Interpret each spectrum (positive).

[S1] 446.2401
84.081 | 3352 "C5H10N+"
86.097 | 2169 "C5H12N+"
101.071 | 349
101.108 | 461 "C5H13N2+"
104.053 | 380
127.086 | 1062 "C6H11N2O+"
129.102 | 10000 "C6H13N2O+"
130.069 | 331
130.086 | 497 "C6H12NO2+"
132.102 | 795 "C6H14NO2+"
133.105 | 439 "C7H17S+"
147.077 | 770 "C5H11N2O3+"
147.113 | 1210 "C6H15N2O2+"
157.134 | 586 "C8H17N2O+"
173.129 | 621 "C8H17N2O2+"
175.090 | 1012 "C7H15N2OS+"
187.072 | 331
201.123 | 475 "C9H17N2O3+"
216.099 | 317
219.134 | 1053 "C9H19N2O4+"
220.137 | 938 "C10H22NO2S+"
226.156 | 876 "C11H20N3O2+"
229.119 | 420 "C10H17N2O4+"
244.165 | 4949 "C11H22N3O3+"
245.077 | 384
262.103 | 470
428.090 | 301
446.241 | 2620 "precursor"
What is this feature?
Ion C19H36N5O5S+, likely [M+H]+ of C19H35N5O5S; structure open. Class: Polypeptides. A better scan would help confirm this. Elutes at 36 s.
Possible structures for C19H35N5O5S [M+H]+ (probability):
CSCCC(N)C(=O)NC(C)C(=O)N1CCCC1C(=O)NC(CCCCN)C(=O)O (in silico): 0.19
something else: 0.81

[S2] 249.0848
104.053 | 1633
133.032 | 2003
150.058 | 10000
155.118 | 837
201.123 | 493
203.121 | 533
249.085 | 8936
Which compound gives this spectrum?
Composition C10H14N2NaO4+; not identified further. This ion alone may not settle the call. Much of the strong signal is not assigned to this ion. Elutes at 37 s.

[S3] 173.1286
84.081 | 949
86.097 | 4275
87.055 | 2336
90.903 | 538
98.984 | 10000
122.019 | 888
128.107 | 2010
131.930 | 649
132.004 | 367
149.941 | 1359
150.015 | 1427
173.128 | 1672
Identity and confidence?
Composition C8H17N2O2+; not identified further. Possibly formed in the source. Much of the strong signal is not assigned to this ion. Elutes at 38 s.

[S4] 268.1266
136.062 | 2396
138.016 | 496 "C4H5NNaO3+"
155.043 | 9185 "C4H8N2NaO3+"
222.044 | 389
251.100 | 323
268.127 | 10000 "precursor"
What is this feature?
Ion C10H19N3NaO4+, likely [M+Na]+ of C10H19N3O4; structure open. Class: Carboxylic acids and derivatives. Elutes at 39 s.
Possible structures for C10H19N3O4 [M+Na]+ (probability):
Ile-Asn, CCC(C)C(N)C(=O)NC(CC(N)=O)C(=O)O: 0.09
leucylasparagine, CC(C)CC(N)C(=O)NC(CC(N)=O)C(=O)O: 0.05
something else: 0.86

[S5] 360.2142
84.045 | 332
84.081 | 695 "C5H10N+"
86.097 | 10000 "C5H12N+"
129.102 | 1362 "C6H13N2O+"
148.060 | 1530 "C5H10NO4+"
185.165 | 8735 "C10H21N2O+"
213.160 | 3655 "C11H21N2O2+"
247.128 | 1001 "C10H19N2O5+"
261.145 | 477 "C11H21N2O5+"
Identity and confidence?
[M+H]+ of C16H29N3O6; a weak lead is Ile-Val-Glu, CCC(C)C(N)C(=O)NC(C(=O)NC(CCC(=O)O)C(=O)O)C(C)C or something close to it. Class: Polypeptides. Elutes at 42 s.
Possible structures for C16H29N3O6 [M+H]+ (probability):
Leu-Val-Glu, CC(C)CC(N)C(=O)NC(C(=O)NC(CCC(=O)O)C(=O)O)C(C)C: 0.18
Ile-Val-Glu, CCC(C)C(N)C(=O)NC(C(=O)NC(CCC(=O)O)C(=O)O)C(C)C: 0.09
Val-Leu-Glu, CC(C)CC(NC(=O)C(N)C(C)C)C(=O)NC(CCC(=O)O)C(=O)O: 0.04
something else: 0.69

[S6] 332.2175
86.097 | 10000 "C5H12N+"
120.066 | 545 "C4H10NO3+"
185.165 | 7471 "C10H21N2O+"
201.123 | 759 "C9H17N2O3+"
213.160 | 3079 "C11H21N2O2+"
215.139 | 540 "C10H19N2O3+"
219.134 | 730 "C9H19N2O4+"
243.134 | 353
314.207 | 428 "C15H28N3O4+"
Annotation?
[M+H]+ of C15H29N3O5; a weak lead is Leu-Val-Thr, CC(C)CC(N)C(=O)NC(C(=O)NC(C(=O)O)C(C)O)C(C)C or something close to it. Class: Polypeptides. Elutes at 49 s.
Possible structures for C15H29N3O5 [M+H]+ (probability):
Leu-Val-Thr, CC(C)CC(N)C(=O)NC(C(=O)NC(C(=O)O)C(C)O)C(C)C: 0.09
Val-Leu-Thr, CC(C)CC(NC(=O)C(N)C(C)C)C(=O)NC(C(=O)O)C(C)O: 0.05
Ile-Val-Thr, CCC(C)C(N)C(=O)NC(C(=O)NC(C(=O)O)C(C)O)C(C)C: 0.04
something else: 0.82

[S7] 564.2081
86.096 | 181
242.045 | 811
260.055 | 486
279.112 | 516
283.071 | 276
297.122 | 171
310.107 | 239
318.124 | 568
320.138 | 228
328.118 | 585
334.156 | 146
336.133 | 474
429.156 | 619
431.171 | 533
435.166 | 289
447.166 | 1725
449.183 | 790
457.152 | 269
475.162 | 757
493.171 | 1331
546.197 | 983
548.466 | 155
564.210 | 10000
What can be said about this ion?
Mass differences fit H2O to 546.197, C5H7NO3 to 435.166. Low-mass fragments fit 86.096 C5H12N+. Elutes at 49 s.

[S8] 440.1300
182.042 | 547 "C6H9NNaO4+"
187.108 | 236
265.079 | 996 "C10H14N2NaO5+"
293.074 | 1061 "C11H14N2NaO6+"
311.085 | 5820 "C11H16N2NaO7+"
327.166 | 201
440.127 | 10000 "precursor"
What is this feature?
Best ion formula, uncertain: C16H23N3NaO10+. This ion alone may not settle the call. Elutes at 51 s.

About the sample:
MS platform: Q Exactive
Study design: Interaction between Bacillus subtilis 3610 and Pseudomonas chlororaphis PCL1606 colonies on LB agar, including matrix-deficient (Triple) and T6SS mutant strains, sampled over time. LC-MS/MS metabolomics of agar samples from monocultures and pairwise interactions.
Sample metadata: run type: medium control; medium: LB agar
Title: Pseud Bac timecourse 2
